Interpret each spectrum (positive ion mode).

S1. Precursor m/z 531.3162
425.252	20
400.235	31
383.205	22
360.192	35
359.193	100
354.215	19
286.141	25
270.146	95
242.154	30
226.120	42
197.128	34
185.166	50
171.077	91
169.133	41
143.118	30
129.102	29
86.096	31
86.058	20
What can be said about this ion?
By mass alone: 143.118 C7H15N2O+, 86.096 C5H12N+. Commonly read as 86.096 (leucine or isoleucine immonium), though other structures fit. Formula: undetermined. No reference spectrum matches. Observed at 144 s.

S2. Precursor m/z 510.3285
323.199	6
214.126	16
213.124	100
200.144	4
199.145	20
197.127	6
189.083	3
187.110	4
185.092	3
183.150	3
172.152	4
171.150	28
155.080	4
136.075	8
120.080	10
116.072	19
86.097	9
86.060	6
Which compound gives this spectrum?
Likely CC(C)C(N)C(=O)NC(C(=O)NC(C(=O)N1CCCC1C(=O)N1CCCC1C(=O)O)C(C)C)C(C)C or a close isomer (C25H43N5O6, [M+H]+). Class: Polypeptides. (p = 0.73). Observed at 146 s.
Peak assignments: 86.060 C4H8NO+ | 86.097 C5H12N+ | 120.080 C8H10N+ | 136.075 C8H10NO+ | 199.145 C10H19N2O2+ | 213.124 C10H17N2O3+ | 323.199 C22H27O2+ (loss of C3H17N5O4)
Possible structures for C25H43N5O6 [M+H]+ (probability): CC(C)C(N)C(=O)NC(C(=O)NC(C(=O)N1CCCC1C(=O)N1CCCC1C(=O)O)C(C)C)C(C)C 73% | something else 27%

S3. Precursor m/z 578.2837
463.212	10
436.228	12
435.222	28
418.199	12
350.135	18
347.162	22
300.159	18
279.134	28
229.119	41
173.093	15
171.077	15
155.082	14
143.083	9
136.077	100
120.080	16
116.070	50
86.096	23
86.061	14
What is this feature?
Tentatively CC(C)CC(NC(=O)C(CC(=O)O)NC(=O)C(N)Cc1ccc(O)cc1)C(=O)NC(C)C(=O)N1CCCC1C(=O)O or a related isomer (C27H39N5O9, [M+H]+). Class: Polypeptides. (p = 0.51). Observed at 146 s.
Peak assignments: 86.096 C5H12N+ | 116.070 C5H10NO2+ | 120.080 C8H10N+ | 136.077 C8H10NO+ | 155.082 C7H11N2O2+ | 171.077 C7H11N2O3+ | 229.119 C10H17N2O4+ | 279.134 C14H19N2O4+ | 300.159 C18H22NO3+ | 347.162 C18H23N2O5+ | 350.135 C16H20N3O6+ | 435.222 C21H31N4O6+ (loss of C6H9NO3) | 436.228 C18H34N3O9+ (loss of C9H6N2) | 463.212 C26H29N3O5+•

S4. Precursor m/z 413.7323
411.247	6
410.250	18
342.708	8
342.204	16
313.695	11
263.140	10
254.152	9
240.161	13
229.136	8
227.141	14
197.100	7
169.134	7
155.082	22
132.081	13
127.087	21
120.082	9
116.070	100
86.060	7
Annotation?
By mass alone: 132.081 C9H10N+, 127.087 C6H11N2O+, 120.082 C8H10N+, 116.070 C5H10NO2+, 86.060 C4H8NO+. Formula: undetermined. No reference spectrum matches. Observed at 148 s.

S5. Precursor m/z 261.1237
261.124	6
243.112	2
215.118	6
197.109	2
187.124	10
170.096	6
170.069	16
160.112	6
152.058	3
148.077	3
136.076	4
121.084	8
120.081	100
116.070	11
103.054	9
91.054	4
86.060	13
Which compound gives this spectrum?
Tentatively cyclo(Phe-4-Hyp), O=C1C(Cc2ccccc2)N=C(O)C2CC(O)CN12 (C14H16N2O3, [M+H]+). Class: Carboxylic acids and derivatives. (p = 0.68). Observed at 150 s.
Peak assignments: 86.060 C4H8NO+ (loss of C10H9NO2) | 103.054 C8H7+ (loss of C6H10N2O3) | 116.070 C5H10NO2+ (loss of C9H7NO) | 120.081 C8H10N+ (loss of C6H7NO3) | 136.076 C8H10NO+ (loss of C6H7NO2) | 160.112 C11H14N+ (loss of C3H3NO3) | 170.069 C7H10N2O3+• | 170.096 C12H12N+ (loss of C2H5NO3) | 187.124 C12H15N2+ (loss of C2H2O3) | 215.118 C13H15N2O+ (loss of CH2O2) | 261.124 precursor
Possible structures for C14H16N2O3 [M+H]+ (probability): cyclo(Phe-4-Hyp), O=C1C(Cc2ccccc2)N=C(O)C2CC(O)CN12 68% | cyclo(-L-Phe-D-6-Hyp), O=C1C(Cc2ccccc2)N=C(O)C2(O)CCCN12 10% | something else 22%

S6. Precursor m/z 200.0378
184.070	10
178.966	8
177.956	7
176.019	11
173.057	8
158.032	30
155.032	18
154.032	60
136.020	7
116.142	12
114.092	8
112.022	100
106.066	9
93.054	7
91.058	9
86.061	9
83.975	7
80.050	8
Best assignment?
Likely formula C8H9NO3S ([M+H]+, ion C8H10NO3S+). (p = 0.87). Observed at 153 s.
Peak assignments: 80.050 C5H6N+ (loss of C3H4O3S) | 112.022 C5H6NS+ (loss of C3H4O3) | 154.032 C7H8NOS+ (loss of CH2O2)

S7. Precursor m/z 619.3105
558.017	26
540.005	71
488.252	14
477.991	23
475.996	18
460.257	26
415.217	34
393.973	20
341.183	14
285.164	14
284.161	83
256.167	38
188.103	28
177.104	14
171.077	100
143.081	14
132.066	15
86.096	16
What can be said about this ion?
Likely formula C29H42N6O9 ([M+H]+, ion C29H43N6O9+). (p = 0.78). Observed at 155 s.
Peak assignments: 86.096 C5H12N+ | 132.066 C5H10NO3+ | 143.081 C6H11N2O2+ | 171.077 C7H11N2O3+ | 188.103 C7H14N3O3+ | 256.167 C12H22N3O3+ | 284.161 C13H22N3O4+ | 341.183 C15H25N4O5+ | 415.217 C18H31N4O7+ | 488.252 C24H34N5O6+ (loss of C5H9NO3)

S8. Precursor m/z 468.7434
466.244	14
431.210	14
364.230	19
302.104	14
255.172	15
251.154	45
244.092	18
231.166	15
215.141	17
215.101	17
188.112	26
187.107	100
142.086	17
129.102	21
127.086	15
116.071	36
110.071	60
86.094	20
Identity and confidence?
By mass alone: 129.102 C6H13N2O+, 116.071 C5H10NO2+. Formula: undetermined. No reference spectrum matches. Observed at 156 s.

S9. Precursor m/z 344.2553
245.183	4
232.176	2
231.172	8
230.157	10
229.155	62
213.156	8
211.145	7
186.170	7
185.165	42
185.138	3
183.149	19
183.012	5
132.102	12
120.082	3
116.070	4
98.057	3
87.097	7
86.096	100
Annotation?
Tentatively Leu-Val-Ile, CCC(C)C(NC(=O)C(NC(=O)C(N)CC(C)C)C(C)C)C(=O)O or a related isomer (C17H33N3O4, [M+H]+). (p = 0.51). Observed at 157 s.
Peak assignments: 86.096 C5H12N+ | 116.070 C5H10NO2+ | 132.102 C6H14NO2+ | 183.149 C10H19N2O+ (loss of C7H15NO3) | 185.165 C10H21N2O+ (loss of C7H13NO3) | 211.145 C11H19N2O2+ (loss of C6H15NO2) | 229.155 C11H21N2O3+ (loss of C6H13NO)

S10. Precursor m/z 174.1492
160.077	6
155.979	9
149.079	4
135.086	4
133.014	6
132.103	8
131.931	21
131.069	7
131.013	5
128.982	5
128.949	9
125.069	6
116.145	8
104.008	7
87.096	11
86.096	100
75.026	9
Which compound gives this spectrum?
Likely formula C9H19NO2 ([M+H]+, ion C9H20NO2+). (p = 0.83). Observed at 157 s.
Peak assignments: 86.096 C5H12N+ (loss of C4H8O2)

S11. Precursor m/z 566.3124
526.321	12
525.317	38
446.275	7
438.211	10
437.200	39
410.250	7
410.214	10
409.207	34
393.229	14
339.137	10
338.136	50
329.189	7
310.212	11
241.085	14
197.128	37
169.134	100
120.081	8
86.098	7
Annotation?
By mass alone: 169.134 C9H17N2O+, 120.081 C8H10N+. Formula: undetermined. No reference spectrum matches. Observed at 158 s.

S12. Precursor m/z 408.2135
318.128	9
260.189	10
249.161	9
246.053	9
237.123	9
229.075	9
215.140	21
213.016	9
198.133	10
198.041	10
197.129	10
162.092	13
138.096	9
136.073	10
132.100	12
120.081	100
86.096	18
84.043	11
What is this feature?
Ion formula probably C20H30N3O6+. (p = 0.55). Observed at 160 s.
Peak assignments: 86.096 C5H12N+ | 120.081 C8H10N+ | 162.092 C10H12NO+ | 197.129 C10H17N2O2+ | 198.041 C8H8NO5+ | 215.140 C10H19N2O3+ (loss of C10H11NO3) | 237.123 C12H17N2O3+ (loss of C8H13NO3) | 249.161 C14H21N2O2+ (loss of C6H9NO4)
Possible structures for C20H29N3O6 [M+H]+ (probability): Phe-Glu-Ile, CCC(C)C(NC(=O)C(CCC(=O)O)NC(=O)C(N)Cc1ccccc1)C(=O)O 8% | Phe-Leu-Glu, CC(C)CC(NC(=O)C(N)Cc1ccccc1)C(=O)NC(CCC(=O)O)C(=O)O 7% | Glu-Ile-Phe, CCC(C)C(NC(=O)C(N)CCC(=O)O)C(=O)NC(Cc1ccccc1)C(=O)O 5% | Phe-Glu-Leu, CC(C)CC(NC(=O)C(CCC(=O)O)NC(=O)C(N)Cc1ccccc1)C(=O)O 4% | Glu-Phe-Leu, CC(C)CC(NC(=O)C(Cc1ccccc1)NC(=O)C(N)CCC(=O)O)C(=O)O 4% | something else 72%

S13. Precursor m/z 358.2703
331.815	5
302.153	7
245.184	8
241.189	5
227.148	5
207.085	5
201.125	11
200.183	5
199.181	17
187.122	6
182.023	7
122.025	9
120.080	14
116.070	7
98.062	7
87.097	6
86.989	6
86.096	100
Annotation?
Ion formula probably C18H36N3O4+. (p = 0.69). Observed at 161 s.
Peak assignments: 86.096 C5H12N+ | 116.070 C5H10NO2+ | 120.080 C8H10N+ | 187.122 C12H15N2+ (loss of C6H21NO4) | 199.181 C11H23N2O+ (loss of C7H13NO3)
Possible structures for C18H35N3O4 [M+H]+ (probability): Leu-leu-leu, CC(C)CC(N)C(=O)NC(CC(C)C)C(=O)NC(CC(C)C)C(=O)O 21% | Ile-Ile-Ile, CCC(C)C(N)C(=O)NC(C(=O)NC(C(=O)O)C(C)CC)C(C)CC 13% | Ile-Leu-Leu, CCC(C)C(N)C(=O)NC(CC(C)C)C(=O)NC(CC(C)C)C(=O)O 6% | Leu-Ile-Leu, CCC(C)C(NC(=O)C(N)CC(C)C)C(=O)NC(CC(C)C)C(=O)O 6% | Leu-Ile-Ile, CCC(C)C(NC(=O)C(NC(=O)C(N)CC(C)C)C(C)CC)C(=O)O 4% | something else 50%

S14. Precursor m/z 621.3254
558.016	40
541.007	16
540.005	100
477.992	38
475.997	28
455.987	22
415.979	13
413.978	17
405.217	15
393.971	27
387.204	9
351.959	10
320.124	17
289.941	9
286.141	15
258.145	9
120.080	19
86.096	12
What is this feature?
Likely formula C29H44N6O9 ([M+H]+, ion C29H45N6O9+). Much of the strong signal is not assigned to this ion. Observed at 163 s.

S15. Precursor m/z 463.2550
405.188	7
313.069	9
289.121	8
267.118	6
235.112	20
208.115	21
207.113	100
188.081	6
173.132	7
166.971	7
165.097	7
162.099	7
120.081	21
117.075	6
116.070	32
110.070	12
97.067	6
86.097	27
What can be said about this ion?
Ion formula probably C23H35N4O6+. (p = 0.81). Observed at 165 s.
Peak assignments: 116.070 C5H10NO2+ | 120.081 C8H10N+ | 173.132 C13H17+ | 188.081 C10H10N3O+ | 207.113 C11H15N2O2+ | 235.112 C17H15O+ | 289.121 C20H17O2+ (loss of C3H18N4O4)

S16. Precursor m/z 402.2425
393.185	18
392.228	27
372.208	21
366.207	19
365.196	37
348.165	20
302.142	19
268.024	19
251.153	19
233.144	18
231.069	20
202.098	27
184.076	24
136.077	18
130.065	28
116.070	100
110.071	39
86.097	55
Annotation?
Ion formula probably C19H36N3O4S+. This scan alone may not settle the call. (p = 0.70). Observed at 165 s.
Peak assignments: 86.097 C5H12N+ | 110.071 C5H8N3+ | 116.070 C5H10NO2+ | 130.065 C9H8N+ | 136.077 C8H10NO+ | 184.076 C12H10NO+ | 202.098 C11H12N3O+ | 231.069 C10H15O4S+ (loss of C9H21N3) | 251.153 C17H19N2+ (loss of C2H17NO4S) | 302.142 C14H24NO4S+ (loss of C5H12N2) | 372.208 C18H32N2O4S+•
Possible structures for C19H35N3O4S [M+H]+ (probability): N-Acetylleucyl-leucyl-methioninal, CSCCC(C=O)NC(=O)C(CC(C)C)NC(=O)C(CC(C)C)NC(C)=O 29% | something else 71%

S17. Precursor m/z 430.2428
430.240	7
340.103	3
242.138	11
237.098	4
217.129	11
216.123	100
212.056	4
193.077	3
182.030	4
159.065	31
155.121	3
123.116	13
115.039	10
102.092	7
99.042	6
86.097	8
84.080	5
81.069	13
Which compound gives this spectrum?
Likely COC(=O)CCC(=O)OCCN1C(C)(C)CC(OC(=O)CCC(=O)OC)CC1(C)C (C21H35NO8, [M+H]+). (p = 0.74). Observed at 165 s.
Peak assignments: 84.080 C5H10N+ tetrahydropyridinium (piperidine type) | 86.097 C5H12N+ | 102.092 C5H12NO+ | 115.039 C5H7O3+ from *C(=O)CCC(=O)OC | 123.116 C9H15+ | 159.065 C7H11O4+ from *CCOC(=O)CCC(=O)OC | 216.123 C10H18NO4+ | 237.098 C9H17O7+ (loss of C12H19NO) | 242.138 C12H20NO4+ (loss of C9H16O4) | 430.240 precursor
Possible structures for C21H35NO8 [M+H]+ (probability): COC(=O)CCC(=O)OCCN1C(C)(C)CC(OC(=O)CCC(=O)OC)CC1(C)C 74% | something else 26%

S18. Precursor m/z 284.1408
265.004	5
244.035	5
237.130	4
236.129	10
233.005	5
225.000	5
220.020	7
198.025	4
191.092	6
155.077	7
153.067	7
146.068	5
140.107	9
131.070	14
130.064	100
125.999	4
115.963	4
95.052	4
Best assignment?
Likely formula C16H17N3O2 ([M+H]+, ion C16H18N3O2+). Class: Indoles and derivatives. (p = 0.83). Observed at 166 s.
Peak assignments: 130.064 C9H8N+ (loss of C7H10N2O2) | 140.107 C8H14NO+ (loss of C8H4N2O) | 153.067 C7H9N2O2+ (loss of C9H9N)

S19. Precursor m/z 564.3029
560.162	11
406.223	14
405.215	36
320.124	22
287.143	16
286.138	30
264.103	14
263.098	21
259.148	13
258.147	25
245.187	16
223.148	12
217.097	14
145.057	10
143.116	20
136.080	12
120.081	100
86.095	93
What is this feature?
Ion formula probably C27H42N5O8+. (p = 0.81). Observed at 168 s.
Peak assignments: 120.081 C8H10N+ | 217.097 C12H13N2O2+ | 223.148 C17H19+ | 245.187 C12H25N2O3+ | 259.148 C20H19+ | 263.098 C8H15N4O6+ | 264.103 C17H14NO2+ | 287.143 C21H19O+ | 320.124 C15H18N3O5+ | 406.223 C22H32NO6+ (loss of C5H10N4O2)

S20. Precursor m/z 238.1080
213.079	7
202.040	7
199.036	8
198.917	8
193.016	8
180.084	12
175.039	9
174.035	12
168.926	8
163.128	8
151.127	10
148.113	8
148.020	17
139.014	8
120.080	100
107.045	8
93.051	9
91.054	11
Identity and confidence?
Ion formula probably C12H16NO4+. (p = 0.74). Observed at 169 s.
Peak assignments: 91.054 C7H7+ (loss of C5H9NO4) | 120.080 C8H10N+ (loss of C4H6O4) | 148.113 C10H14N+ (loss of C2H2O4) | 175.039 C10H7O3+ (loss of C2H9NO)

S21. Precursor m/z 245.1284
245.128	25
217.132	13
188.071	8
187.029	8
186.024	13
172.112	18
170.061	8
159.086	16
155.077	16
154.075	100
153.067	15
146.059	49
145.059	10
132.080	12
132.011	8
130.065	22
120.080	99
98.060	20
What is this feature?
Composition C14H17N2O2+; not identified further. This scan alone may not settle the call. Observed at 170 s.

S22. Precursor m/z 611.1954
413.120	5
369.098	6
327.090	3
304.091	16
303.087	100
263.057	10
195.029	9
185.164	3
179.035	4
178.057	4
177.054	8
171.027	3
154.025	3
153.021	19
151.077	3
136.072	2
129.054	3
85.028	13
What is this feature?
Tentatively Hesperidin, COc1ccc(C2CC(=O)c3c(O)cc(OC4OC(COC5OC(C)C(O)C(O)C5O)C(O)C(O)C4O)cc3O2)cc1O or a related isomer (C28H34O15, [M+H]+). Class: Flavonoids. (p = 0.51). Observed at 171 s.
Peak assignments: 85.028 C4H5O2+ | 177.054 C10H9O3+ | 195.029 C9H7O5+ | 303.087 C16H15O6+ | 369.098 C20H17O7+
Possible structures for C28H34O15 [M+H]+ (probability): Hesperidin, COc1ccc(C2CC(=O)c3c(O)cc(OC4OC(COC5OC(C)C(O)C(O)C5O)C(O)C(O)C4O)cc3O2)cc1O 51% | Neohesperidin, COc1ccc(C2CC(=O)c3c(O)cc(OC4OC(CO)C(O)C(O)C4OC4OC(C)C(O)C(O)C4O)cc3O2)cc1O 15% | something else 34%

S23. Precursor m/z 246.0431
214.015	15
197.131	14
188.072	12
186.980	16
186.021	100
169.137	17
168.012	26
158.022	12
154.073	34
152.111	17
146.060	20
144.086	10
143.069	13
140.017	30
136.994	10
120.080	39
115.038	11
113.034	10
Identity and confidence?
Ion formula probably C9H12NO5S+. (p = 0.57). Observed at 171 s.
Peak assignments: 115.038 C5H7O3+ (loss of C4H5NO2S) | 120.080 C8H10N+ (loss of CH2O5S) | 140.017 C6H6NOS+ (loss of C3H6O4) | 146.060 C9H8NO+ (loss of H4O4S) | 158.022 C6H6O5+• | 168.012 C7H6NO2S+ (loss of C2H6O3) | 186.021 C7H8NO3S+ (loss of C2H4O2)

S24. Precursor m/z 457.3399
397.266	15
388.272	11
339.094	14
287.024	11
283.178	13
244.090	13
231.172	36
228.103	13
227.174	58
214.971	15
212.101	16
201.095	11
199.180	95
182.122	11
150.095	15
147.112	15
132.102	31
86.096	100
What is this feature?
Likely formula C23H44N4O5 ([M+H]+, ion C23H45N4O5+). This scan alone may not settle the call. (p = 0.80). Observed at 174 s.
Peak assignments: 86.096 C5H12N+ | 132.102 C6H14NO2+ | 147.112 C6H15N2O2+ | 199.180 C11H23N2O+ | 227.174 C12H23N2O2+ | 231.172 C14H21N3+• | 388.272 C23H36N2O3+•

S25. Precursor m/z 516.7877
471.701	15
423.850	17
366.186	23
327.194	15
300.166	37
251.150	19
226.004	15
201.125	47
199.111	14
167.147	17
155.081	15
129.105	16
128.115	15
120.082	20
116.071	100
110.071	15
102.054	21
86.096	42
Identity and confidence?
By mass alone: 120.082 C8H10N+, 116.071 C5H10NO2+, 110.071 C5H8N3+, 86.096 C5H12N+. Commonly read as 120.082 (phenylalanine immonium), 110.071 (histidine immonium), 86.096 (leucine or isoleucine immonium), though other structures fit. Formula: undetermined. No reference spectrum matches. Observed at 174 s.

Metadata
Species: Bacteroides vulgatus
Acquired on: maXis
Preparation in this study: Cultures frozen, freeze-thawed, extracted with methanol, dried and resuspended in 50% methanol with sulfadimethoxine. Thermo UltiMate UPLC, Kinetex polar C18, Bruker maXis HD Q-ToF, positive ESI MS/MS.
Extract: methanol
Material: bacterial culture
Strain: Bacteroides vulgatus CL09T03C04
Time: 72 h anaerobic incubation
Medium: fecal culture medium with bile salts
Method: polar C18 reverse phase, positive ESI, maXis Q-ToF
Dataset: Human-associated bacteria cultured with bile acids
